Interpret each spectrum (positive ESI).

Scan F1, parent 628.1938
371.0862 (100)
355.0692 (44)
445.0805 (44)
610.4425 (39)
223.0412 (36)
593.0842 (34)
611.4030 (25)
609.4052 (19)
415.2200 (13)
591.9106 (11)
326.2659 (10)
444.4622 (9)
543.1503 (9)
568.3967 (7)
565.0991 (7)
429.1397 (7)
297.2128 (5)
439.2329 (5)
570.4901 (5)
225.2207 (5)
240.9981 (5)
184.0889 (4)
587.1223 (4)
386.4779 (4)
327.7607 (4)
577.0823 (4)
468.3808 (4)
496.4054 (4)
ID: Reads as siloxane background ion. A better scan would help confirm this. It comes off at 607 s.

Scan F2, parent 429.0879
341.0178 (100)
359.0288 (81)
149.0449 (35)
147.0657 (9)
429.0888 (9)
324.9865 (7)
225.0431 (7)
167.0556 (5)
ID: Reads as siloxane background ion. It comes off at 608 s.

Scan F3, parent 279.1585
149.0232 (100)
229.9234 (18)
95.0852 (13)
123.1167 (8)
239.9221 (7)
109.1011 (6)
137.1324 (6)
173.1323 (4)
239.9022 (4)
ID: C16H23O4+; most likely C16H22O4 as [M+H]+. No structure assigned. Class: Benzene and substituted derivatives. It comes off at 610 s.
Structure candidates for C16H22O4 [M+H]+, most likely first: Dibutyl phthalate, CCCCOC(=O)c1ccccc1C(=O)OCCCC (0.30); Diisobutyl phthalate, CC(C)COC(=O)c1ccccc1C(=O)OCC(C)C (0.07); MEHP, CCCCC(CC)COC(=O)c1ccccc1C(=O)O (0.05); other (0.58)
Peak formulas, by exact mass: 95.0852 C7H11+; 109.1011 C8H13+; 123.1167 C9H15+; 137.1324 C10H17+; 149.0232 C8H5O3+

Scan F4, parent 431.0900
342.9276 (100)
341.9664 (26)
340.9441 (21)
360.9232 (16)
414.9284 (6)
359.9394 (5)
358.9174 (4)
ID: Reads as inorganic or metal-containing ion. A better scan would help confirm this. It comes off at 612 s.

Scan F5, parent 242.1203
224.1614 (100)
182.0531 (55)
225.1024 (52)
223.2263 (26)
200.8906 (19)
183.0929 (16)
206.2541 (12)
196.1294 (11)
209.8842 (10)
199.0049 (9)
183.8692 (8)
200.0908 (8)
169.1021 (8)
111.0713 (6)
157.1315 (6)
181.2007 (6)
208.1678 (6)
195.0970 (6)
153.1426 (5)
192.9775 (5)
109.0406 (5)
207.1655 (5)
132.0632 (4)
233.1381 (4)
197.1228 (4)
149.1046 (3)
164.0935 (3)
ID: Tentative composition C12H20NO2S+. A better scan would help confirm this. Much of the strong signal is not assigned to this ion. It comes off at 618 s.

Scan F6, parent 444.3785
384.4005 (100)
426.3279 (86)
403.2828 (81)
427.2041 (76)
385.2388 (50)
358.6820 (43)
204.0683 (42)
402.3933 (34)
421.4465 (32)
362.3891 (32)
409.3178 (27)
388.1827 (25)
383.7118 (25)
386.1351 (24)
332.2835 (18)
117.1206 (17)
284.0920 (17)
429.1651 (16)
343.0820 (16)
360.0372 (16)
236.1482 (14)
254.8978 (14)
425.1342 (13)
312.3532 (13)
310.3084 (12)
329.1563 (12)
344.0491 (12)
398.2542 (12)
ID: Reads as siloxane background ion. A better scan would help confirm this. It comes off at 623 s.

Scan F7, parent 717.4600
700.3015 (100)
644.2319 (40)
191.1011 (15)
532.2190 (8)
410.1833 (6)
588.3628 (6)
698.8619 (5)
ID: Tentative composition C42H61N4O6+. A better scan would help confirm this. Much of the strong signal is not assigned to this ion. It comes off at 630 s.

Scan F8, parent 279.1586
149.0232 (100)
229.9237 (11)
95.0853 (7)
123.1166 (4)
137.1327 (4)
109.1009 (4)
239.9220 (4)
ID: [M+H]+ of C16H22O4; a weak lead is Dibutyl phthalate, CCCCOC(=O)c1ccccc1C(=O)OCCCC or something close to it. Class: Benzene and substituted derivatives. It comes off at 642 s.
Structure candidates for C16H22O4 [M+H]+, most likely first: Dibutyl phthalate, CCCCOC(=O)c1ccccc1C(=O)OCCCC (0.51); Diisobutyl phthalate, CC(C)COC(=O)c1ccccc1C(=O)OCC(C)C (0.07); MEHP, CCCCC(CC)COC(=O)c1ccccc1C(=O)O (0.05); other (0.37)
Peak formulas, by exact mass: 95.0853 C7H11+; 149.0232 C8H5O3+

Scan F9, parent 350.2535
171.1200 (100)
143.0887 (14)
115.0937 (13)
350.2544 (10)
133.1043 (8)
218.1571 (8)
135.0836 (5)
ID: Ranked ion formulas (unconfirmed): C18H40NOS2+ 0.15. It comes off at 643 s.

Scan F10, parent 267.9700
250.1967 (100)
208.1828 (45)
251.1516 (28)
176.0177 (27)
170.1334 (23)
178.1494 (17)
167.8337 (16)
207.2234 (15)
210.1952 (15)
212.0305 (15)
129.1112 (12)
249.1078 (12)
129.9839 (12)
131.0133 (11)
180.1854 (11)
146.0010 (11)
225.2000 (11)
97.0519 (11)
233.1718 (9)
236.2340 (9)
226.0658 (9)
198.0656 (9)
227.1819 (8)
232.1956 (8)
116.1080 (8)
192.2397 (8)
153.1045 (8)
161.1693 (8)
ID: Reads as inorganic or metal-containing ion. A better scan would help confirm this. It comes off at 645 s.

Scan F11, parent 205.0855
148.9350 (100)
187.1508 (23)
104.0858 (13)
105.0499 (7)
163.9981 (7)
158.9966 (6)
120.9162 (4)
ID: Tentative composition C12H13O3+. A better scan would help confirm this. Much of the strong signal is not assigned to this ion. It comes off at 649 s.

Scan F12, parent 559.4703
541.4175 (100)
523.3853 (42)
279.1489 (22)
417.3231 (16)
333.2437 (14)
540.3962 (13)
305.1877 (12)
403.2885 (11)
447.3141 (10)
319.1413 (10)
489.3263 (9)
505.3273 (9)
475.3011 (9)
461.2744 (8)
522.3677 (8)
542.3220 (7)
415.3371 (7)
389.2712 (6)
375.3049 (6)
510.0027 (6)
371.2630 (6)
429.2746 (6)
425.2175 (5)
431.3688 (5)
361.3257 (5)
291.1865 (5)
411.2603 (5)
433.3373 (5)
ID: The ion is C36H63O4+. A better scan would help confirm this. Much of the strong signal is not assigned to this ion. It comes off at 654 s.

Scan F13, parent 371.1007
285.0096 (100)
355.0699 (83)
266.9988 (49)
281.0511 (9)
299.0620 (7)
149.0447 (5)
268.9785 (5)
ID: Reads as siloxane background ion. A better scan would help confirm this. It comes off at 663 s.

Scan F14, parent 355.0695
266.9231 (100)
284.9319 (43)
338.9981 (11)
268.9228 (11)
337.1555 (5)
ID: Reads as inorganic or metal-containing ion. It comes off at 665 s.

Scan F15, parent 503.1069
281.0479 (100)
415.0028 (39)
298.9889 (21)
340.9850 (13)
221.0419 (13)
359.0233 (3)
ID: Tentative composition C19H22Cl2N8NaO3+. A better scan would help confirm this. It comes off at 667 s.
Peak formulas, by exact mass: 340.9850 C15H8Cl2N2NaO2+

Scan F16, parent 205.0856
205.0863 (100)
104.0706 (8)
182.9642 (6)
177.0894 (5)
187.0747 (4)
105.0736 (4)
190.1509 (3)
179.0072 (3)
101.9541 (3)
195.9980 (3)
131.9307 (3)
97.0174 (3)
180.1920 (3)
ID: Tentative composition C12H13O3+. A better scan would help confirm this. It comes off at 672 s.

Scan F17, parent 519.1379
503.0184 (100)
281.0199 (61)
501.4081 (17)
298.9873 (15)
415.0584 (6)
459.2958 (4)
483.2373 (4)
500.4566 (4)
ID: Reads as siloxane background ion. A better scan would help confirm this. It comes off at 675 s.

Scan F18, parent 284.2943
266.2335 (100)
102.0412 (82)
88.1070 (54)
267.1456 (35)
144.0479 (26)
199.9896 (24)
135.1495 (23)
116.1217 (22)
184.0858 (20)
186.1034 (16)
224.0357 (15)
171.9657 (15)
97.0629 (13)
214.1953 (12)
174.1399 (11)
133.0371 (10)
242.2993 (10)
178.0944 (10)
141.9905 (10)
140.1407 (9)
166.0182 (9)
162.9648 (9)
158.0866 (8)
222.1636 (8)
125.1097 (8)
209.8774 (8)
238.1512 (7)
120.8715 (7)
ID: Tentative composition C18H38NO+. Much of the strong signal is not assigned to this ion. It comes off at 675 s.

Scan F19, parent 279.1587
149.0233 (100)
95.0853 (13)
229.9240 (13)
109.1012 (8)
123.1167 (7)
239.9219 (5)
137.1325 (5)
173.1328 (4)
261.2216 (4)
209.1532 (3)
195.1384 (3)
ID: C16H23O4+; most likely C16H22O4 as [M+H]+. No structure assigned. Class: Benzene and substituted derivatives. It comes off at 677 s.
Structure candidates for C16H22O4 [M+H]+, most likely first: Dibutyl phthalate, CCCCOC(=O)c1ccccc1C(=O)OCCCC (0.30); Diisobutyl phthalate, CC(C)COC(=O)c1ccccc1C(=O)OCC(C)C (0.10); MEHP, CCCCC(CC)COC(=O)c1ccccc1C(=O)O (0.04); other (0.56)
Peak formulas, by exact mass: 95.0853 C7H11+; 109.1012 C8H13+; 123.1167 C9H15+; 137.1325 C10H17+; 149.0233 C8H5O3+; 173.1328 C13H17+

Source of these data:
Organism: Homo sapiens
Acquired on: LTQ Velos ETD
Clinical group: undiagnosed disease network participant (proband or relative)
Material: blood plasma
Method: LC-MS/MS lipidomics, positive mode
Project: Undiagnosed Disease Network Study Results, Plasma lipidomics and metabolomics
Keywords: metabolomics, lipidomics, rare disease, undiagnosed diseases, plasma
